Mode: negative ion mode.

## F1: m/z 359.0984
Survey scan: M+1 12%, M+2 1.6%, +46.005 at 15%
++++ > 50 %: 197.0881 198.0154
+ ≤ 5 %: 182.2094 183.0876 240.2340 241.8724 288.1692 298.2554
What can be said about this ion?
Composition C15H19O10-; not identified further. A better scan would help confirm this. Retention 33.2 min. Energy setting: 35.

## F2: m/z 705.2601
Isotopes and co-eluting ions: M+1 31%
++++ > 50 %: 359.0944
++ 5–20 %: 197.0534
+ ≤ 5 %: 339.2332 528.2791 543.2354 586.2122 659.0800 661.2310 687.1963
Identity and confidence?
Best ion formula, uncertain: C31H45O18-. A better scan would help confirm this. Retention 32.9 min. Energy setting: 35.

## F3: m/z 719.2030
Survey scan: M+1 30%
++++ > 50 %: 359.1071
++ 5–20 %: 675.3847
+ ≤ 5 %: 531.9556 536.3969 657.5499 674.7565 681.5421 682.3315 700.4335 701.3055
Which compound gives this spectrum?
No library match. Ranked ion formulas (unconfirmed): C30H39O20- 0.50. Top candidate: [M-H]- of C30H40O20. Retention 33.1 min. Energy setting: 35.

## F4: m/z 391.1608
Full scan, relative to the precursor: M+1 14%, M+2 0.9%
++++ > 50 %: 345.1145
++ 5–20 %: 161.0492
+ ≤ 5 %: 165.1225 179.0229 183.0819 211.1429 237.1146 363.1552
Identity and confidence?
Composition C17H27O10-; not identified further. A better scan would help confirm this. Some main peaks are unassigned, so the spectrum may be mixed. Retention 33.0 min. Energy setting: 35.

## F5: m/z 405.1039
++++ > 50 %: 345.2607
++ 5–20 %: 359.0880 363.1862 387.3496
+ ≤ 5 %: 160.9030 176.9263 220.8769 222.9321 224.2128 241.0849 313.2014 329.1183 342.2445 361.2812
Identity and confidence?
Best ion formula, uncertain: C16H21O12-. Another ion of the same compound would help confirm this. Some main peaks are unassigned, so the spectrum may be mixed. The spectrum may be mixed. Retention 33.2 min. Energy setting: 35.

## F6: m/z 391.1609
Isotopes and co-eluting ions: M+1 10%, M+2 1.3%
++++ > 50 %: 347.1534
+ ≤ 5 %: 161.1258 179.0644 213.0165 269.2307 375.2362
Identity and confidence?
Composition C17H27O10-; not identified further. A better scan would help confirm this. Some main peaks are unassigned, so the spectrum may be mixed. Retention 33.2 min. Energy setting: 35.

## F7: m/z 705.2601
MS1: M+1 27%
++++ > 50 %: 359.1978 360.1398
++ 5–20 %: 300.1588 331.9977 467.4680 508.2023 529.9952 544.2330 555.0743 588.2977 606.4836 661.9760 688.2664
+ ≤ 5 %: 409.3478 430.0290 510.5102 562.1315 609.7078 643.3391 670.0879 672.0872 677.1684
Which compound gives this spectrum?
Best ion formula, uncertain: C31H45O18-. A better scan would help confirm this. Some main peaks are unassigned, so the spectrum may be mixed. Retention 33.0 min. Energy setting: 35.

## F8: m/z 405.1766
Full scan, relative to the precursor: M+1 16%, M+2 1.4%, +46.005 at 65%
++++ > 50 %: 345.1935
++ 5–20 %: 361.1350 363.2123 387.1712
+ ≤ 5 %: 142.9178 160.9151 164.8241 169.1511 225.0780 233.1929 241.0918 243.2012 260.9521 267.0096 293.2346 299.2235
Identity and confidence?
Best ion formula, uncertain: C18H29O10-. A better scan would help confirm this. Estimated probability 0.72. Retention 33.0 min. Energy setting: 35.

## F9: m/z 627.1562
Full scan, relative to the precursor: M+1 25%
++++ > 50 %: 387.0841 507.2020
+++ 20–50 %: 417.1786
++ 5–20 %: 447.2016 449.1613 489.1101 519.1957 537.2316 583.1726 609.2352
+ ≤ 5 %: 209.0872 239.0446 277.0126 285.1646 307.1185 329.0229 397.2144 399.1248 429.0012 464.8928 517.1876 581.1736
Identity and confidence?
Best ion formula, uncertain: C27H31O17-. A better scan would help confirm this. Some main peaks are unassigned, so the spectrum may be mixed. Retention 32.8 min. Energy setting: 35.

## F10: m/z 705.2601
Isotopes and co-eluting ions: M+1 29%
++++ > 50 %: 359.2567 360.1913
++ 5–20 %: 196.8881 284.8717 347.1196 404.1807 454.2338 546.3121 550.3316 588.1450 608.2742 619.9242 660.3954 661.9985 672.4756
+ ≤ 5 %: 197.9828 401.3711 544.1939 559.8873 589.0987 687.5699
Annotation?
Best ion formula, uncertain: C31H45O18-. A better scan would help confirm this. Retention 33.0 min. Energy setting: 35.

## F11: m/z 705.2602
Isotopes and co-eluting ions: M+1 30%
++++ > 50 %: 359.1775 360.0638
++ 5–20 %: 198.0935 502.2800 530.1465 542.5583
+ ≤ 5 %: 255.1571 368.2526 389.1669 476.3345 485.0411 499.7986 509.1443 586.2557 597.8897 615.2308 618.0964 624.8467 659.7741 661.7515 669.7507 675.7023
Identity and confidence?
Best ion formula, uncertain: C31H45O18-. A better scan would help confirm this. Retention 33.0 min. Energy setting: 35.

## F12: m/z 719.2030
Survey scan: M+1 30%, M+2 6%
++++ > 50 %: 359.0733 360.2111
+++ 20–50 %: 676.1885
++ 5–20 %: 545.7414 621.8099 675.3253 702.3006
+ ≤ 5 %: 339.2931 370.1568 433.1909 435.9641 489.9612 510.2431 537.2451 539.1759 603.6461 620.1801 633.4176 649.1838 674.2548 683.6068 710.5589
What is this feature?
Best ion formula, uncertain: C30H39O20-. A better scan would help confirm this. Retention 33.2 min. Energy setting: 35.

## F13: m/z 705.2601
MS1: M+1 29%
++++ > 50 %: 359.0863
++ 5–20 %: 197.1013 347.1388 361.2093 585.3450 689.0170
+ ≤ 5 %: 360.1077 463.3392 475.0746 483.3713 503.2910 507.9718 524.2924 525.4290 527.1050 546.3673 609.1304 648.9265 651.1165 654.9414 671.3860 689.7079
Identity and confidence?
Best ion formula, uncertain: C31H45O18-. A better scan would help confirm this. Estimated probability 0.71. Retention 33.1 min. Energy setting: 35.

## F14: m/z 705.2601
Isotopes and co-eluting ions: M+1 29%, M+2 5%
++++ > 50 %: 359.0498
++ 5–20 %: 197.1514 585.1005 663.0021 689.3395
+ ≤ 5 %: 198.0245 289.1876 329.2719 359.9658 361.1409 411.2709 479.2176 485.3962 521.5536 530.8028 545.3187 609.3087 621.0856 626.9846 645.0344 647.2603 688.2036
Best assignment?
Best ion formula, uncertain: C31H45O18-. A better scan would help confirm this. Estimated probability 0.83. Retention 33.1 min. Energy setting: 35.

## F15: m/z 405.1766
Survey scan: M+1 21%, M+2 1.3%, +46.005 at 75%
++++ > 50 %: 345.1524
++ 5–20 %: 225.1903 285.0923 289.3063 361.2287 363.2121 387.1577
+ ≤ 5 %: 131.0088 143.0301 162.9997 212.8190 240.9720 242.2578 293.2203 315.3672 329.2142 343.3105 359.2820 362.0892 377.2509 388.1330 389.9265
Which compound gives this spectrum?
Best ion formula, uncertain: C18H29O10-. Retention 32.9 min. Energy setting: 35.

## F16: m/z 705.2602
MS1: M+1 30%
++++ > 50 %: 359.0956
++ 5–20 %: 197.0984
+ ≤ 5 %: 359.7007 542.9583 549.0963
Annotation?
Best ion formula, uncertain: C31H45O18-. A better scan would help confirm this. Retention 33.0 min. Energy setting: 35.

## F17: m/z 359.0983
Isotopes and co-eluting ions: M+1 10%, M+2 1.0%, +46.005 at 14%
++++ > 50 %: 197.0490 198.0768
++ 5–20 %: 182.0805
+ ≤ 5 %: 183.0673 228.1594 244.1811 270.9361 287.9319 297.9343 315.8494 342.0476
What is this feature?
Composition C15H19O10-; not identified further. A better scan would help confirm this. Some main peaks are unassigned, so the spectrum may be mixed. Retention 33.1 min. Energy setting: 35.

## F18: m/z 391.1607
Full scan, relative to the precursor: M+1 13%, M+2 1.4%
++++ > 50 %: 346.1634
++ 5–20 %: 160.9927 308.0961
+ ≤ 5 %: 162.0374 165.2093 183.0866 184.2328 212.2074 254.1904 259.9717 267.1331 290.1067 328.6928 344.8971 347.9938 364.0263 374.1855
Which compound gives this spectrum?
C17H27O10-; most likely C16H26O8 as [M+HCOO]-. No structure assigned. A better scan would help confirm this. Estimated probability 0.74. Retention 32.9 min. Energy setting: 35.
Peak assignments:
  346.1634: C16H26O8-•

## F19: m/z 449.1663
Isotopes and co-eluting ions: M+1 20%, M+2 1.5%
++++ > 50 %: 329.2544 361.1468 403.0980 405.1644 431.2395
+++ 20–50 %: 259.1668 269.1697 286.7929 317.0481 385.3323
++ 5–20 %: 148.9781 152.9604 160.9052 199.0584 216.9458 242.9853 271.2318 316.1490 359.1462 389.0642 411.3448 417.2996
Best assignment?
Best ion formula, uncertain: C19H29O12-. A better scan would help confirm this. Some main peaks are unassigned, so the spectrum may be mixed. Retention 32.8 min. Energy setting: 35.

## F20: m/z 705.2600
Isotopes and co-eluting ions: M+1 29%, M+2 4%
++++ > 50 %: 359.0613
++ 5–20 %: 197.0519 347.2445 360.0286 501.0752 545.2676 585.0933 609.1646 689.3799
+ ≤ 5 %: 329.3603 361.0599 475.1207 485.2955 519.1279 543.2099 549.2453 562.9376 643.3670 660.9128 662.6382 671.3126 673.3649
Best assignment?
Best ion formula, uncertain: C31H45O18-. A better scan would help confirm this. Estimated probability 0.71. Retention 33.1 min. Energy setting: 35.
Peak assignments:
  347.2445: C18H35O6-
  359.0613: C14H15O11-
  501.0752: C16H21O18-
  609.1646: C24H33O18- (loss of C7H12)

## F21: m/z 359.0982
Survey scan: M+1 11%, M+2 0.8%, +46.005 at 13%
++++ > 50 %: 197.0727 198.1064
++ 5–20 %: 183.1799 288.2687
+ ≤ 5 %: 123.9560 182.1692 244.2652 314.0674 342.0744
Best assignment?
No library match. Ranked ion formulas (unconfirmed): C19H20ClN2OS- 0.42. Retention 33.2 min. Energy setting: 35.

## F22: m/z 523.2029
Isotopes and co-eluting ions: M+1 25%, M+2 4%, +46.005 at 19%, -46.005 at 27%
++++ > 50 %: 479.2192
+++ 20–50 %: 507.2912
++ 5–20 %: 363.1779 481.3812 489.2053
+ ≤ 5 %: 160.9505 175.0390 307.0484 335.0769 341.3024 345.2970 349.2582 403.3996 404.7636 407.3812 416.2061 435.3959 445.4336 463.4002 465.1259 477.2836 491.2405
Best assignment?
Best ion formula, uncertain: C22H35O14-. Retention 32.9 min. Energy setting: 35.

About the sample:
Listed for the study as a whole: Petroselinum crispum, blank sample
MS platform: LTQ-FT (Thermo Fisher Scientific)
This injection: tissue: shoot; organism: Petroselinum crispum; cultivar: Paramount; treatment: greenhouse grown, 15N labeled
Data set: LC-MS analysis of parsley
